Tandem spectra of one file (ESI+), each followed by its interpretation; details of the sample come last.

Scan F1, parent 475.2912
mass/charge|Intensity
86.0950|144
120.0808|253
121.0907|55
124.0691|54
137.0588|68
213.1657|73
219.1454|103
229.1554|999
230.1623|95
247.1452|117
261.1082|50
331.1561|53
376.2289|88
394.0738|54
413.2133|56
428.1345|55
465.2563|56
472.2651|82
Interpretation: Ion formula probably C25H39N4O5+. tR 2.7 min.
Peaks:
120.0808: C8H10N+
137.0588: C8H9O2+
219.1454: C8H19N4O3+
229.1554: C11H21N2O3+
247.1452: C14H19N2O2+

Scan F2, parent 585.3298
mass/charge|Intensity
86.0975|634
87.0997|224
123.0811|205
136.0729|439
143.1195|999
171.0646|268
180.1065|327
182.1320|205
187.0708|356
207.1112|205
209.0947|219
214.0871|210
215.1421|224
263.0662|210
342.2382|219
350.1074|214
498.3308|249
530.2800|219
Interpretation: Fragments with one fitting formula: 123.0811 C8H11O+, 86.0975 C5H12N+. No formula scored well. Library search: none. tR 2.7 min.

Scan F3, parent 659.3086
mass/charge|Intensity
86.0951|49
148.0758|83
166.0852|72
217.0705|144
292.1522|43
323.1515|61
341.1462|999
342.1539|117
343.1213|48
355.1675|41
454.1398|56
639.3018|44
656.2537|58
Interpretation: Ion C34H44N4NaO8+, likely [2M+Na]+ of C17H22N2O4; structure open. This ion alone may not settle the call. tR 2.8 min.
Peaks:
148.0758: C9H10NO+
166.0852: C9H12NO2+
454.1398: C24H21N3NaO5+

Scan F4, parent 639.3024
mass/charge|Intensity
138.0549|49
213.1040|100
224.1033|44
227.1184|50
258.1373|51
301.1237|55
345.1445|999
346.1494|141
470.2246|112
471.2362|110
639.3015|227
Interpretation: Ion formula probably C33H43N4O9+. tR 2.8 min.
Peaks:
138.0549: C7H8NO2+
224.1033: C10H14N3O3+
227.1184: C14H15N2O+
345.1445: C18H21N2O5+
470.2246: C22H34N2O9+•
639.3015: precursor

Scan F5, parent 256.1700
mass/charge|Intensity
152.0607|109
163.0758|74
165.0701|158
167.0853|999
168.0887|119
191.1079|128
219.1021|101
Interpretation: Tentative formulas, best first: C17H22NO+ (score 0.49, explains 30%). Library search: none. tR 2.9 min.

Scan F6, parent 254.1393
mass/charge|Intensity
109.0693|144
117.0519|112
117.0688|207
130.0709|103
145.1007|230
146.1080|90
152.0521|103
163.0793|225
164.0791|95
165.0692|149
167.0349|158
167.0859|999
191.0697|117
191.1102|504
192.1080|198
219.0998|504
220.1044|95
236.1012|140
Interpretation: Ion formula probably C13H20NO4+. This scan alone may not settle the call. tR 2.9 min.

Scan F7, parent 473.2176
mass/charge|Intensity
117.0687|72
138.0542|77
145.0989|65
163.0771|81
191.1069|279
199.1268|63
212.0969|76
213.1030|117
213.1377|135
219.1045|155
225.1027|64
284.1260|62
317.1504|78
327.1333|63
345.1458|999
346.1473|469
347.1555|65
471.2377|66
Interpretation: Ion formula C26H33O8+; adduct and structure open. This scan alone may not settle the call. tR 2.9 min.
Possible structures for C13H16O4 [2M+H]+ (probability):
Ibuprofen carboxy acid, CC(Cc1ccc(C(C)C(=O)O)cc1)C(=O)O 0.30
not listed 0.70
Peaks:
117.0687: C9H9+
191.1069: C12H15O2+
345.1458: C23H21O3+ loss of C3H12O5

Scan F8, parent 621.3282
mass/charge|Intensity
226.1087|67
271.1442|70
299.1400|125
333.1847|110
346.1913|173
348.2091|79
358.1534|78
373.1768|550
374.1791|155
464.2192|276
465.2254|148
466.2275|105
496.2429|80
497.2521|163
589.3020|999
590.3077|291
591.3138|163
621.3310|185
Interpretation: Ion C34H45N4O7+, likely [M+H]+ of C34H44N4O7; structure open. tR 2.9 min.
Possible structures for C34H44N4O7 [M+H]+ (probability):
CCC1=C(C)C(Cc2[nH]c(C=C3N=C(C=C4NC(=O)C(C)C4C(C)OC)C(C)=C3CCC(=O)O)c(CCC(=O)O)c2C)NC1=O (in silico) 0.08
CCC1=C(C)C(=O)NC1Cc1[nH]c(C=C2N=C(C=C3NC(=O)C(C)C3C(C)OC)C(C)=C2CCC(=O)O)c(CCC(=O)O)c1C (in silico) 0.05
not listed 0.87
Peaks:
271.1442: C16H19N2O2+
299.1400: C17H19N2O3+
333.1847: C23H25O2+
346.1913: C22H24N3O+
358.1534: C22H20N3O2+
373.1768: C20H25N2O5+
465.2254: C28H33O6+ loss of C6H12N4O
496.2429: C27H34N3O6+ loss of C7H11NO
497.2521: C29H37O7+ loss of C5H8N4
589.3020: C33H41N4O6+ loss of CH4O
591.3138: C33H43N4O6+ loss of CH2O
621.3310: precursor

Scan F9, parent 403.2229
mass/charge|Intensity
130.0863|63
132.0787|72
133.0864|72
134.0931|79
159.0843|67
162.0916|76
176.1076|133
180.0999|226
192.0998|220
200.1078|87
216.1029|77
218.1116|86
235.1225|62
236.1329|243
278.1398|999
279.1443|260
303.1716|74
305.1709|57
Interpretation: Fragments with one fitting formula: 133.0864 C6H13O3+. No formula scored well. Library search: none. tR 3.0 min.

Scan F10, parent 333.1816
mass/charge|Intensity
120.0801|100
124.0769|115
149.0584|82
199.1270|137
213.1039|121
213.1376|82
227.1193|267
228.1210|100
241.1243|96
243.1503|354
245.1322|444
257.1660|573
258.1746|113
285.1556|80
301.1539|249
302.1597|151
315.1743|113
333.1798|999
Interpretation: Mass differences fit CH4O to 301.1539. Fragments with one fitting formula: 120.0801 C8H10N+. No formula scored well. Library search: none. tR 3.0 min.

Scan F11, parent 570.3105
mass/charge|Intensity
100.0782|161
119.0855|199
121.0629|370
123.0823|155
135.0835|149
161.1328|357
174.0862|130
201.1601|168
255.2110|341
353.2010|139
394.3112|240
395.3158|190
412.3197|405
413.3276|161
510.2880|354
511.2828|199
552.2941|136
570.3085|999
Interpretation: Ion formula probably C29H48NO8S+. This scan alone may not settle the call. tR 3.0 min.
Peaks:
119.0855: C9H11+
135.0835: C6H15OS+
161.1328: C12H17+
255.2110: C19H27+
395.3158: C24H43O4+ loss of C5H5NO4S
412.3197: C27H42NO2+ loss of C2H6O6S
413.3276: C24H45O5+ loss of C5H3NO3S
510.2880: C27H44NO6S+ loss of C2H4O2
570.3085: precursor

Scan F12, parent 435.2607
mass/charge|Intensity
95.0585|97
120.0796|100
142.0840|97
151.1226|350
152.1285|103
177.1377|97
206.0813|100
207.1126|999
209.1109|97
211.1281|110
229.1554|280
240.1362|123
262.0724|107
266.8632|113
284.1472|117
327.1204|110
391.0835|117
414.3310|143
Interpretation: Ion formula probably C22H35N4O5+. tR 3.1 min.
Peaks:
120.0796: C8H10N+
151.1226: C9H15N2+
177.1377: C11H17N2+
206.0813: C11H12NO3+
207.1126: C11H15N2O2+
211.1281: C7H19N2O5+
229.1554: C11H21N2O3+
262.0724: C13H12NO5+ loss of C9H23N3

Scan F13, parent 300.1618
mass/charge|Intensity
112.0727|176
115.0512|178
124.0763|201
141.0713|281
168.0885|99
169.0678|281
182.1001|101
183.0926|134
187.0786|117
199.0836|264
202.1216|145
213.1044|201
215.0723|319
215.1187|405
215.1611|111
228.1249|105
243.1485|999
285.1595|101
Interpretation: Ion formula probably C18H22NO3+. This scan alone may not settle the call. Much of the strong signal is not assigned to this ion. tR 3.2 min.

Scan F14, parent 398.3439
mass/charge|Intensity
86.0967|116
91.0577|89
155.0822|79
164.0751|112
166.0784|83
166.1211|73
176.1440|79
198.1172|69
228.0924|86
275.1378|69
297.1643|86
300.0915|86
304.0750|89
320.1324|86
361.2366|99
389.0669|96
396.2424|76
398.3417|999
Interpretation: Ion formula probably C27H44NO+. This scan alone may not settle the call. tR 3.2 min.

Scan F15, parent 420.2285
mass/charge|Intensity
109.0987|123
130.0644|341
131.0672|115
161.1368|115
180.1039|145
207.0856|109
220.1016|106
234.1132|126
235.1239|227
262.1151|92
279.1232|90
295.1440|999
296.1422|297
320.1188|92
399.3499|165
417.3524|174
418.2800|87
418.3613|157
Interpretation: Ion formula probably C25H30N3O3+. tR 3.4 min.
Peaks:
130.0644: C9H8N+
234.1132: C13H16NO3+ loss of C12H14N2
235.1239: C16H15N2+ loss of C9H15NO3
295.1440: C18H19N2O2+ loss of C7H11NO
296.1422: C22H18N+ loss of C3H12N2O3
